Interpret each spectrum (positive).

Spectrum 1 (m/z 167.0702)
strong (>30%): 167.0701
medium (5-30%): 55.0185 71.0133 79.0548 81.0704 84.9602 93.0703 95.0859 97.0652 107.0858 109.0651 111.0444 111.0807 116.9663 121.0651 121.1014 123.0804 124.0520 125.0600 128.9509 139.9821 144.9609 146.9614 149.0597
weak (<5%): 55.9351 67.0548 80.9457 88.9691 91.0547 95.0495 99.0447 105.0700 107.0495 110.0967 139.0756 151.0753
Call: Neutral losses: H2O to 149.0597, C2H2O to 125.0600, CO2 to 123.0804, CH2O2 to 121.0651. Small ions: 139.0756 C8H11O2+, 125.0600 C7H9O2+, 123.0804 C8H11O+, 121.0651 C8H9O+, 111.0807 C7H11O+, 111.0444 C6H7O2+, 109.0651 C7H9O+, 107.0858 C8H11+, 107.0495 C7H7O+, 105.0700 C8H9+, 99.0447 C5H7O2+, 97.0652 C6H9O+, 95.0859 C7H11+, 95.0495 C6H7O+, 93.0703 C7H9+, 91.0547 C7H7+, 81.0704 C6H9+, 79.0548 C6H7+, 71.0133 C3H3O2+, 67.0548 C5H7+. Eluted at 1.0 min.

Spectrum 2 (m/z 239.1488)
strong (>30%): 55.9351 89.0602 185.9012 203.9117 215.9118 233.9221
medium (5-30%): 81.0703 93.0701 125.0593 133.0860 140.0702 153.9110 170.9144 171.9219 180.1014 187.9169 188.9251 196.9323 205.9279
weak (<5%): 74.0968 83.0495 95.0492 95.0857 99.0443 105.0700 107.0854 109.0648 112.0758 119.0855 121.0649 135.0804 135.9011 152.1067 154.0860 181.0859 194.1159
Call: Tentatively pentaethylene glycol, OCCOCCOCCOCCOCCO (C10H22O6, [M+H]+). Much of the strong signal is not assigned to this ion. Eluted at 1.0 min.

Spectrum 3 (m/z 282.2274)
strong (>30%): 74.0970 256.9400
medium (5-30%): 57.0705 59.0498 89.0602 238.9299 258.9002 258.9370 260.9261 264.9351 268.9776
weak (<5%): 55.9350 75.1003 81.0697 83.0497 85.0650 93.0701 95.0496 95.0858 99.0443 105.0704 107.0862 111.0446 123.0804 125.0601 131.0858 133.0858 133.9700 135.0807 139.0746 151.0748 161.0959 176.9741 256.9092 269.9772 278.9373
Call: Ion formula probably C13H32NO5+. This spectrum alone may not be enough to confirm it. Eluted at 1.0 min.
Annotated peaks: 57.0705 = C4H9+ | 59.0498 = C3H7O+ | 83.0497 = C5H7O+ | 85.0650 = C5H9O+ | 89.0602 = C4H9O2+ | 93.0701 = C7H9+ | 95.0496 = C6H7O+ | 95.0858 = C7H11+ | 133.0858 = C6H13O3+

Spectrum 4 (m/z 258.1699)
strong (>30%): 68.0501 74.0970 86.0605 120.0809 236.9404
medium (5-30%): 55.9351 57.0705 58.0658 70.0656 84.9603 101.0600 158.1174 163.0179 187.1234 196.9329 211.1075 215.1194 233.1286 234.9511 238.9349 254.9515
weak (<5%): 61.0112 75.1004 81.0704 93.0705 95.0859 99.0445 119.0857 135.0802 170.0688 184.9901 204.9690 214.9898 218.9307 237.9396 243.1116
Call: Ion formula probably C13H24NO4+. Eluted at 1.1 min.
Annotated peaks: 57.0705 = C4H9+ | 99.0445 = C5H7O2+ | 101.0600 = C5H9O2+ | 158.1174 = C8H16NO2+

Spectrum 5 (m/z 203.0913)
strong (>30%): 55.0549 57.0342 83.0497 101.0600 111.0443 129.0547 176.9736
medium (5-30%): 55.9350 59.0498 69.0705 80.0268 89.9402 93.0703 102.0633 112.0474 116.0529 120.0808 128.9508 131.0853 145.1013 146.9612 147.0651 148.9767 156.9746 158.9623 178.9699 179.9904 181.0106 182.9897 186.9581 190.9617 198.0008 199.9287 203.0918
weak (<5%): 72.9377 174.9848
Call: Ion C9H15O5+, likely [M+H]+ of C9H14O5; structure open. Eluted at 1.1 min.
Annotated peaks: 55.0549 = C4H7+ | 57.0342 = C3H5O+ | 59.0498 = C3H7O+ | 69.0705 = C5H9+ | 83.0497 = C5H7O+ | 93.0703 = C7H9+ | 101.0600 = C5H9O2+ | 111.0443 = C6H7O2+ (loss of C3H8O3) | 129.0547 = C6H9O3+ (loss of C3H6O2) | 147.0651 = C6H11O4+ (loss of C3H4O) | 203.0918 = C9H15O5+ (precursor)

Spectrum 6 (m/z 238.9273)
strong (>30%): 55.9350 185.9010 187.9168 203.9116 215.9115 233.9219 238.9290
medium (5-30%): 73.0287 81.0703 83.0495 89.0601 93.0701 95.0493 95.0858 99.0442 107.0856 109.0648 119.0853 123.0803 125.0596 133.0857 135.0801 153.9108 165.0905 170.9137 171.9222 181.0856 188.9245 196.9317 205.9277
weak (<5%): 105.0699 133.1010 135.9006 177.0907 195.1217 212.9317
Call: Reads as iron adduct ion (FeC4H6NO5Cl+). Eluted at 1.1 min.

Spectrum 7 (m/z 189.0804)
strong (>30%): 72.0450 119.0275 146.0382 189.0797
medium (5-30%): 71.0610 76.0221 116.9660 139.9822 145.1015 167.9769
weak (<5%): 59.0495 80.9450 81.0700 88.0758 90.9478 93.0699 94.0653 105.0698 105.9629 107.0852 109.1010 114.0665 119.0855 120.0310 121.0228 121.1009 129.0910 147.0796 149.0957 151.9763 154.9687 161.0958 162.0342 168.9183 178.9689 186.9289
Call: Ion formula probably C6H13N4OS+. This spectrum alone may not be enough to confirm it. Eluted at 1.1 min.
Possible structures for C6H12N4OS [M+H]+ (probability): 0.10 CN(C)c1nsc(OCCN)n1 (in silico) | 0.90 other
Annotated peaks: 71.0610 = C3H7N2+ | 72.0450 = C3H6NO+ | 76.0221 = C2H6NS+ | 114.0665 = C4H8N3O+ (loss of C2H5NS) | 119.0275 = C3H7N2OS+ (loss of C3H6N2) | 146.0382 = C4H8N3OS+ (loss of C2H5N) | 189.0797 = C6H13N4OS+ (precursor)

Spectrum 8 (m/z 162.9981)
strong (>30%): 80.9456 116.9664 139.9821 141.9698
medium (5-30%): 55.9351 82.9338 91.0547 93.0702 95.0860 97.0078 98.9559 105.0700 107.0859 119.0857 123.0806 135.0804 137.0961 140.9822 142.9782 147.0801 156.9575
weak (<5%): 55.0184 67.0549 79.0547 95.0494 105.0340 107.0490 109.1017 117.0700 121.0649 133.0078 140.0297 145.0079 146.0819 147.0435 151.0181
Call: Likely inorganic or metal-containing ion. A better scan would help confirm this. Eluted at 1.1 min.

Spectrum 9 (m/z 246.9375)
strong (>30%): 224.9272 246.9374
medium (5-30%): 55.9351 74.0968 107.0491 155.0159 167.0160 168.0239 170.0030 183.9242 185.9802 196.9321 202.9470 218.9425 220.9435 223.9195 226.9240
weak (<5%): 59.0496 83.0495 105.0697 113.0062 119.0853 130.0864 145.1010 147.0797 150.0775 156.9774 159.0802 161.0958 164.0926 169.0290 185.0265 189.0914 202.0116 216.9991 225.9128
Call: Neutral losses: CO to 218.9425. Eluted at 1.1 min.

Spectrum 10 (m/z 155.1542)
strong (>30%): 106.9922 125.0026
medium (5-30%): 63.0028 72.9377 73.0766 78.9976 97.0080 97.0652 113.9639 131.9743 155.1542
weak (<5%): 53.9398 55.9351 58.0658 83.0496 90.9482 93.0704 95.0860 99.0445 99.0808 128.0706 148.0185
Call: Ion formula probably C9H19N2+. This spectrum alone may not be enough to confirm it. Much of the strong signal is not assigned to this ion. Eluted at 1.2 min.

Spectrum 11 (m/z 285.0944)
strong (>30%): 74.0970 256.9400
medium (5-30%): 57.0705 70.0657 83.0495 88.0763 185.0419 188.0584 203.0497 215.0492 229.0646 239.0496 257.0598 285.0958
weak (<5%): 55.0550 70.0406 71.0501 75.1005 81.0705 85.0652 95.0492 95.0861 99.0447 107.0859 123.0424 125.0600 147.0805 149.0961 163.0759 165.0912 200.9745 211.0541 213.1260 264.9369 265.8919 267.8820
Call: Small ions: 83.0495 C5H7O+, 74.0970 C4H12N+, 70.0657 C4H8N+, 57.0705 C4H9+. Eluted at 1.2 min.

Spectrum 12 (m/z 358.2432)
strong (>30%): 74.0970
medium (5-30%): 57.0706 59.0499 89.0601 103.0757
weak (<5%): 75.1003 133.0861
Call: Ion formula probably C15H36NO8+. Eluted at 1.2 min.
Annotated peaks: 57.0706 = C4H9+ | 59.0499 = C3H7O+ | 89.0601 = C4H9O2+ | 103.0757 = C5H11O2+ | 133.0861 = C6H13O3+

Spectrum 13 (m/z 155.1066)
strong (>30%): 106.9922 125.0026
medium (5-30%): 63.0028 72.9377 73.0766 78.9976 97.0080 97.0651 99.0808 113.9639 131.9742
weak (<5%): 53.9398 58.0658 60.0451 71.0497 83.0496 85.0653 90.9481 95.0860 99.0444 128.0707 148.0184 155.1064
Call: Ion C9H15O2+, likely [M+H]+ of C9H14O2; structure open. Much of the strong signal is not assigned to this ion. Eluted at 1.2 min.

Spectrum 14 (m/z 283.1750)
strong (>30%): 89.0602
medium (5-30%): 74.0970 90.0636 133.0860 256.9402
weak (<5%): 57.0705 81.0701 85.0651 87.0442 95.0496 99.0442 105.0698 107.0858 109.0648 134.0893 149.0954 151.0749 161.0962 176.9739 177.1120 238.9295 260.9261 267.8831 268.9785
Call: Tentatively Hexaethylene glycol, OCCOCCOCCOCCOCCOCCO (C12H26O7, [M+H]+). Eluted at 1.3 min.
Possible structures for C12H26O7 [M+H]+ (probability): 0.57 Hexaethylene glycol, OCCOCCOCCOCCOCCOCCO | 0.43 other
Annotated peaks: 89.0602 = C4H9O2+ | 133.0860 = C6H13O3+

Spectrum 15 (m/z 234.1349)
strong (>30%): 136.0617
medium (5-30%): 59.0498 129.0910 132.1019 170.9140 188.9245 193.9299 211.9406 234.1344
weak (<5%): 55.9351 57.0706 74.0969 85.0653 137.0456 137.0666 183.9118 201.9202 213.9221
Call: Ion C11H16N5O+, likely [M+H]+ of C11H15N5O; structure open. A better scan would help confirm this. Eluted at 1.3 min.
Annotated peaks: 59.0498 = C3H7O+ | 136.0617 = C5H6N5+ (loss of C6H10O) | 234.1344 = C11H16N5O+ (precursor)

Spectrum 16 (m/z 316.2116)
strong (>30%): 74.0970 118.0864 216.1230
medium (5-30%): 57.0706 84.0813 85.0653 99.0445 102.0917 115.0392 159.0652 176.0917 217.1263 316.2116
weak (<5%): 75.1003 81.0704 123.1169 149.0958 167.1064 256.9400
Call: Ion C16H30NO5+, likely [M+H]+ of C16H29NO5; structure open. Eluted at 1.3 min.
Possible structures for C16H29NO5 [M+H]+ (probability): 0.45 COC(=O)CCC(=O)OCCN1C(C)(C)CC(O)CC1(C)C | 0.14 C=C(CC(=O)OC)OOCCN1C(C)(C)CC(O)CC1(C)C | 0.03 CC1(C)CC(O)CC(C)(C)N1CCOC(=O)CCCC(=O)O (in silico) | 0.38 other
Annotated peaks: 57.0706 = C4H9+ | 74.0970 = C4H12N+ | 84.0813 = C5H10N+ | 85.0653 = C5H9O+ | 99.0445 = C5H7O2+ | 102.0917 = C5H12NO+ | 115.0392 = C5H7O3+ | 118.0864 = C5H12NO2+ | 123.1169 = C9H15+ | 159.0652 = C7H11O4+ | 176.0917 = C7H14NO4+ | 216.1230 = C10H18NO4+ | 316.2116 = C16H30NO5+ (precursor)

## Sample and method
Source given for the study: environmental samples
Acquired on: Q Exactive HF
Preparation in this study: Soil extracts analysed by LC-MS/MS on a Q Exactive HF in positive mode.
Setting: forest
Material: forest soil
Method: positive mode LC-MS/MS, Q Exactive HF
Dataset: Tuebingen Forest Soil Meta-Metabolome
